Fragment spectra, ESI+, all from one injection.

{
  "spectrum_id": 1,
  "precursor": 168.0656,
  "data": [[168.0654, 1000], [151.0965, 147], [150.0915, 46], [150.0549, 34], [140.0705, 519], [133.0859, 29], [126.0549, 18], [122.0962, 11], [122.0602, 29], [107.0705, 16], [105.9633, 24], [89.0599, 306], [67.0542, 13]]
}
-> Likely formula C8H9NO3 ([M+H]+, ion C8H10NO3+). Confidence 0.76. It comes off at 135 s.
Assigned peaks: 122.0602: C7H8NO+ (loss of CH2O2); 140.0705: C7H10NO2+ (loss of CO); 150.0549: C8H8NO2+ (loss of H2O); 168.0654: C8H10NO3+ (precursor)

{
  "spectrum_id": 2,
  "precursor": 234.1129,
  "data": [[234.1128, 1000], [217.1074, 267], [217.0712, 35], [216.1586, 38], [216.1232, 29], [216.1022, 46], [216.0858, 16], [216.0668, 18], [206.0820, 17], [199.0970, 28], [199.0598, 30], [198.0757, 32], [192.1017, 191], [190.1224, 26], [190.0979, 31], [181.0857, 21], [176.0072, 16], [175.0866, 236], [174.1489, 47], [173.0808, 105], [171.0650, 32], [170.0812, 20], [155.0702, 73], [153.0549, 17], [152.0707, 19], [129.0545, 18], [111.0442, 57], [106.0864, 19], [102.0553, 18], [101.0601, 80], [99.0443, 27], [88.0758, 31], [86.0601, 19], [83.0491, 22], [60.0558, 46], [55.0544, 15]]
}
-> Tentative composition C13H16NO3+. It comes off at 141 s.

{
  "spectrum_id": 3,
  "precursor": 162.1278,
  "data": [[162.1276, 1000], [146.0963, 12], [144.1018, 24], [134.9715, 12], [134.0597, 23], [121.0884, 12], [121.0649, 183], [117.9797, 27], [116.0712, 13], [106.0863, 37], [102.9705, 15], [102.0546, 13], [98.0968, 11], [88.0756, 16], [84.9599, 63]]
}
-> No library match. Formula: undetermined. Small ions: 146.0963 C10H12N+. It comes off at 151 s.

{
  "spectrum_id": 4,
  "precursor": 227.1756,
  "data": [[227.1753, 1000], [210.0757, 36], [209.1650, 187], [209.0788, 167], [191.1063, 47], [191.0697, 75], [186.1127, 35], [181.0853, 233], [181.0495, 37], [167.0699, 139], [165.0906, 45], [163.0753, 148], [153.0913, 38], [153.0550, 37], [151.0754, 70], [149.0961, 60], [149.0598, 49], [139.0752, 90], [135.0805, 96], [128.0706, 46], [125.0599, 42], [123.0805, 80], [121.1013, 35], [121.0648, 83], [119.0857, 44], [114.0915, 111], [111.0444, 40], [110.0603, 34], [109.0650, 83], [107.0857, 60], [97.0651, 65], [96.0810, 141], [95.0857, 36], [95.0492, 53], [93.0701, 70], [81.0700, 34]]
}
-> Composition C12H23N2O2+; not identified further. A better scan would help confirm this. Confidence 0.98. It comes off at 172 s.
Assigned peaks: 81.0700: C6H9+; 93.0701: C7H9+; 95.0492: C6H7O+; 95.0857: C7H11+; 96.0810: C6H10N+; 97.0651: C6H9O+; 107.0857: C8H11+; 109.0650: C7H9O+; 110.0603: C6H8NO+; 111.0444: C6H7O2+; 114.0915: C6H12NO+; 119.0857: C9H11+; 121.0648: C8H9O+; 121.1013: C9H13+; 123.0805: C8H11O+; 125.0599: C7H9O2+; 128.0706: C6H10NO2+ (loss of C6H13N); 135.0805: C9H11O+ (loss of C3H12N2O); 139.0752: C8H11O2+ (loss of C4H12N2); 149.0961: C10H13O+ (loss of C2H10N2O); 153.0913: C9H13O2+ (loss of C3H10N2); 209.1650: C12H21N2O+ (loss of H2O); 227.1753: C12H23N2O2+ (precursor)

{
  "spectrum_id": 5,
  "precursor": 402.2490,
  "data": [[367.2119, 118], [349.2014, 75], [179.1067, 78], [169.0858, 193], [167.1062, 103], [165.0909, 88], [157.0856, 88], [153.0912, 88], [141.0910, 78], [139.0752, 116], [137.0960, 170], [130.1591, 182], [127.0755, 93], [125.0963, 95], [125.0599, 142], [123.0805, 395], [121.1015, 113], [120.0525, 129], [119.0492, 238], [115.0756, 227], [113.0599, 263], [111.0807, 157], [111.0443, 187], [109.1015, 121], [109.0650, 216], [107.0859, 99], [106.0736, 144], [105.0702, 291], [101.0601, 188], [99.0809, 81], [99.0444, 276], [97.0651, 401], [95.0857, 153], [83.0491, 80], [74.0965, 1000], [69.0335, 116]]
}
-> Tentative composition C20H36NO7+. Confidence 0.80. It comes off at 327 s.
Assigned peaks: 69.0335: C4H5O+; 83.0491: C5H7O+; 95.0857: C7H11+; 97.0651: C6H9O+; 99.0444: C5H7O2+; 99.0809: C6H11O+; 101.0601: C5H9O2+; 105.0702: C8H9+; 107.0859: C8H11+; 109.0650: C7H9O+; 109.1015: C8H13+; 111.0443: C6H7O2+; 111.0807: C7H11O+; 113.0599: C6H9O2+; 115.0756: C6H11O2+; 119.0492: C8H7O+; 121.1015: C9H13+; 123.0805: C8H11O+; 125.0599: C7H9O2+; 125.0963: C8H13O+; 127.0755: C7H11O2+; 137.0960: C9H13O+; 139.0752: C8H11O2+; 141.0910: C8H13O2+; 153.0912: C9H13O2+; 157.0856: C8H13O3+; 165.0909: C10H13O2+; 167.1062: C10H15O2+; 169.0858: C9H13O3+; 179.1067: C11H15O2+; 349.2014: C20H29O5+ (loss of 2 H2O + NH3); 367.2119: C20H31O6+ (loss of H2O + NH3)

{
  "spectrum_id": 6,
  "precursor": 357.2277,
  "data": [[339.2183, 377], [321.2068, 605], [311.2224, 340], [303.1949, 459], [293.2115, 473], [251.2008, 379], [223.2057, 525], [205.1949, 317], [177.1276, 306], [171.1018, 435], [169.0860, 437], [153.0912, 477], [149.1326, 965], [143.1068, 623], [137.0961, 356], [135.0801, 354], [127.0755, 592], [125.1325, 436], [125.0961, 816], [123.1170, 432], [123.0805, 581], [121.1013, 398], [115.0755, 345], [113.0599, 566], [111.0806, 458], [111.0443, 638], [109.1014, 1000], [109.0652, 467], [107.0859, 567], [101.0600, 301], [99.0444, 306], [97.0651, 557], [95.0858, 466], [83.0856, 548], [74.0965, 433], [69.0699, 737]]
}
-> Likely formula C19H32O6 ([M+H]+, ion C19H33O6+). Confidence 0.86. It comes off at 342 s.
Assigned peaks: 69.0699: C5H9+; 83.0856: C6H11+; 95.0858: C7H11+; 97.0651: C6H9O+; 99.0444: C5H7O2+; 101.0600: C5H9O2+; 107.0859: C8H11+; 109.0652: C7H9O+; 109.1014: C8H13+; 111.0443: C6H7O2+; 111.0806: C7H11O+; 113.0599: C6H9O2+; 115.0755: C6H11O2+; 121.1013: C9H13+; 123.0805: C8H11O+; 123.1170: C9H15+; 125.0961: C8H13O+; 125.1325: C9H17+; 127.0755: C7H11O2+; 135.0801: C9H11O+; 137.0961: C9H13O+; 143.1068: C8H15O2+; 149.1326: C11H17+; 153.0912: C9H13O2+; 169.0860: C9H13O3+; 171.1018: C9H15O3+; 177.1276: C12H17O+; 205.1949: C15H25+; 223.2057: C15H27O+; 251.2008: C16H27O2+; 293.2115: C18H29O3+ (loss of CH2O2 + H2O); 303.1949: C19H27O3+ (loss of 3 H2O); 311.2224: C18H31O4+ (loss of CH2O2); 321.2068: C19H29O4+ (loss of 2 H2O); 339.2183: C19H31O5+ (loss of H2O)

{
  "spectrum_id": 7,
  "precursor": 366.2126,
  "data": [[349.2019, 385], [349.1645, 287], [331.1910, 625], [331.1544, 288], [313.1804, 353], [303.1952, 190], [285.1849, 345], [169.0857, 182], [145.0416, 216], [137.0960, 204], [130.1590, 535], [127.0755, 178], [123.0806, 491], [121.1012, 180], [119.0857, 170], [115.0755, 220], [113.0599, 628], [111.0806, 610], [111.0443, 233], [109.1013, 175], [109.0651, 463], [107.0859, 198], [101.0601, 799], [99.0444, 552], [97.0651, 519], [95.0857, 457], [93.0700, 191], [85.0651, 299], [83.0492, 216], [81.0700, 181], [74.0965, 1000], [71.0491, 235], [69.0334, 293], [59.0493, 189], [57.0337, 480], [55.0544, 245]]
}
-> Composition C16H32NO8+; not identified further. A better scan would help confirm this. Confidence 0.91. It comes off at 343 s.
Assigned peaks: 55.0544: C4H7+; 57.0337: C3H5O+; 59.0493: C3H7O+; 69.0334: C4H5O+; 71.0491: C4H7O+; 81.0700: C6H9+; 83.0492: C5H7O+; 85.0651: C5H9O+; 93.0700: C7H9+; 95.0857: C7H11+; 97.0651: C6H9O+; 99.0444: C5H7O2+; 101.0601: C5H9O2+; 107.0859: C8H11+; 109.0651: C7H9O+; 109.1013: C8H13+; 111.0443: C6H7O2+; 111.0806: C7H11O+; 113.0599: C6H9O2+; 115.0755: C6H11O2+; 119.0857: C9H11+; 121.1012: C9H13+; 123.0806: C8H11O+; 127.0755: C7H11O2+; 137.0960: C9H13O+; 169.0857: C9H13O3+

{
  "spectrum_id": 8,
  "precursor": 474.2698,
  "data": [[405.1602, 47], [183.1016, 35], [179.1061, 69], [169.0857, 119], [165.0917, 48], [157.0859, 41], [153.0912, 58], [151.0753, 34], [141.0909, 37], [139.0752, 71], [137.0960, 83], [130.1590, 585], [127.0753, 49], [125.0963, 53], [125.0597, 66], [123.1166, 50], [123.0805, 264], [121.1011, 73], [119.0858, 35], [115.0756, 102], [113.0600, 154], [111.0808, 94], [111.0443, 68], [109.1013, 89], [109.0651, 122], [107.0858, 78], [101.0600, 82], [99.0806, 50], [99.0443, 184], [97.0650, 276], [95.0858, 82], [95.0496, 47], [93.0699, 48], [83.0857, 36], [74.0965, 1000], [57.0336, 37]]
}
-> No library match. Formula candidates: C23H40NO9+, score 0.43. Small ions: 130.1590 C8H20N+, 123.1166 C9H15+, 121.1011 C9H13+, 109.1013 C8H13+, 107.0858 C8H11+, 95.0858 C7H11+, 74.0965 C4H12N+. It comes off at 360 s.

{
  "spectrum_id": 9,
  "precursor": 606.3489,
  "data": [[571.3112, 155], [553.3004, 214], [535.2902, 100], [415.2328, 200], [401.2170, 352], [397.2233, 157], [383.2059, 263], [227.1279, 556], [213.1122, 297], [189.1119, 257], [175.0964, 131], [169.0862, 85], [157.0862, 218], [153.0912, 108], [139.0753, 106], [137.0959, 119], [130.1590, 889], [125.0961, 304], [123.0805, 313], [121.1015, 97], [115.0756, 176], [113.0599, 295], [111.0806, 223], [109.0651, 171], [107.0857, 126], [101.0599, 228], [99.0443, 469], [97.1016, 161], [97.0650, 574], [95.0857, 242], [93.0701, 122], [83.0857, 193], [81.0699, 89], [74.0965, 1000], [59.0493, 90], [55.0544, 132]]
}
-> Composition C29H52NO12+; not identified further. Class: Glycerolipids. A better scan would help confirm this. Confidence 0.96. It comes off at 386 s.
Assigned peaks: 55.0544: C4H7+; 59.0493: C3H7O+; 81.0699: C6H9+; 83.0857: C6H11+; 93.0701: C7H9+; 95.0857: C7H11+; 97.0650: C6H9O+; 97.1016: C7H13+; 99.0443: C5H7O2+; 101.0599: C5H9O2+; 107.0857: C8H11+; 109.0651: C7H9O+; 111.0806: C7H11O+; 113.0599: C6H9O2+; 115.0756: C6H11O2+; 121.1015: C9H13+; 123.0805: C8H11O+; 125.0961: C8H13O+; 137.0959: C9H13O+; 139.0753: C8H11O2+; 153.0912: C9H13O2+; 157.0862: C8H13O3+; 169.0862: C9H13O3+; 175.0964: C8H15O4+; 189.1119: C9H17O4+; 213.1122: C11H17O4+; 227.1279: C12H19O4+; 383.2059: C20H31O7+; 397.2233: C21H33O7+; 401.2170: C20H33O8+; 415.2328: C21H35O8+; 535.2902: C29H43O9+ (loss of H9NO3); 553.3004: C29H45O10+ (loss of 2 H2O + NH3); 571.3112: C29H47O11+ (loss of H2O + NH3)

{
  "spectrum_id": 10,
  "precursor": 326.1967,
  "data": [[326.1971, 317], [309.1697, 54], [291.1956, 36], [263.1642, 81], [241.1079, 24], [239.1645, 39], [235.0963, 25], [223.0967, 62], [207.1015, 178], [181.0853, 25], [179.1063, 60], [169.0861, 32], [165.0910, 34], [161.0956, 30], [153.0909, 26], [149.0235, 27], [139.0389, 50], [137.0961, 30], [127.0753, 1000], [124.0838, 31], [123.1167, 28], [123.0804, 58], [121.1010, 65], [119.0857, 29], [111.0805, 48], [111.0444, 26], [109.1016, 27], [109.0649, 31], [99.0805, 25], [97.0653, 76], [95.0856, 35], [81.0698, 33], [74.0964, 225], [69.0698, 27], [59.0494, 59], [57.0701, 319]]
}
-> Tentative composition C17H28NO5+. Confidence 0.82. It comes off at 389 s.
Assigned peaks: 57.0701: C4H9+; 59.0494: C3H7O+; 97.0653: C6H9O+; 111.0805: C7H11O+; 121.1010: C9H13+; 123.0804: C8H11O+; 127.0753: C7H11O2+; 139.0389: C7H7O3+; 179.1063: C11H15O2+; 207.1015: C12H15O3+; 223.0967: C12H15O4+; 263.1642: C16H23O3+ (loss of CH5NO2); 309.1697: C17H25O5+ (loss of NH3); 326.1971: C17H28NO5+ (precursor)

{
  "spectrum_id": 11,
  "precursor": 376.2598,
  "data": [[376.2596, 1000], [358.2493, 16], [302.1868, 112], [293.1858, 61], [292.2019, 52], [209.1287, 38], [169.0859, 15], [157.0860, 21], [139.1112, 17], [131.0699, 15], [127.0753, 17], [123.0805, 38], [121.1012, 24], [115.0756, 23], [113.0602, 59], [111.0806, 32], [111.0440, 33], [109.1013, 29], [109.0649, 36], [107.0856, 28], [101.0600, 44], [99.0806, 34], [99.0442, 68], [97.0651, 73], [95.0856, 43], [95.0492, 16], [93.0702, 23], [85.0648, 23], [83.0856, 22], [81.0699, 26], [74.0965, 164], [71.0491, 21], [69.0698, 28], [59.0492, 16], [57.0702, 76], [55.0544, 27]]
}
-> Likely formula C21H33N3O3 ([M+H]+, ion C21H34N3O3+). A better scan would help confirm this. Confidence 0.77. It comes off at 401 s.
Structure candidates for C21H33N3O3 [M+H]+, most likely first: 0.15 CC(C)(C)C(=O)Nc1cc(NC(=O)C(C)(C)C)cc(NC(=O)C(C)(C)C)c1; 0.03 16-[(aminocarbonyl)hydrazono]stachan-18-oic acid, CC12CCC3C(CCC4C(C)(C(=O)O)CCCC34C)(CC1=NNC(N)=O)C2; 0.82 other
Assigned peaks: 55.0544: C4H7+; 57.0702: C4H9+; 59.0492: C3H7O+; 69.0698: C5H9+; 71.0491: C4H7O+; 74.0965: C4H12N+; 81.0699: C6H9+; 83.0856: C6H11+; 85.0648: C5H9O+; 93.0702: C7H9+; 95.0492: C6H7O+; 95.0856: C7H11+; 97.0651: C6H9O+; 99.0442: C5H7O2+; 99.0806: C6H11O+; 101.0600: C5H9O2+; 107.0856: C8H11+; 109.0649: C7H9O+; 109.1013: C8H13+; 111.0440: C6H7O2+; 111.0806: C7H11O+; 113.0602: C6H9O2+; 115.0756: C6H11O2+; 121.1012: C9H13+; 123.0805: C8H11O+; 127.0753: C7H11O2+; 131.0699: C6H11O3+; 139.1112: C9H15O+; 157.0860: C8H13O3+; 169.0859: C9H13O3+; 209.1287: C11H17N2O2+; 292.2019: C16H26N3O2+ (loss of C5H8O); 293.1858: C16H25N2O3+ (loss of C5H9N); 302.1868: C17H24N3O2+ (loss of C4H10O); 358.2493: C21H32N3O2+ (loss of H2O); 376.2596: C21H34N3O3+ (precursor)

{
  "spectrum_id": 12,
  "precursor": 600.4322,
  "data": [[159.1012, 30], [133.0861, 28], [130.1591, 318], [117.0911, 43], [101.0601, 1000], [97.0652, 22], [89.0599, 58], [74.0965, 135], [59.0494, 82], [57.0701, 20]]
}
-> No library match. Formula candidates: C29H62NO11+, score 0.13. Small ions: 130.1591 C8H20N+, 89.0599 C4H9O2+, 74.0965 C4H12N+, 59.0494 C3H7O+. It comes off at 438 s.

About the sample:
Source given for the study: Cyanobacteria
MS platform: Q Exactive
Study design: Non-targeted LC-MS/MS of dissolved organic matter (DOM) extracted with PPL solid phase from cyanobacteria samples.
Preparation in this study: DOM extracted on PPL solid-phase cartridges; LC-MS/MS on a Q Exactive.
Extract: PPL solid phase extraction
Material: dissolved organic matter PPL extract
Title: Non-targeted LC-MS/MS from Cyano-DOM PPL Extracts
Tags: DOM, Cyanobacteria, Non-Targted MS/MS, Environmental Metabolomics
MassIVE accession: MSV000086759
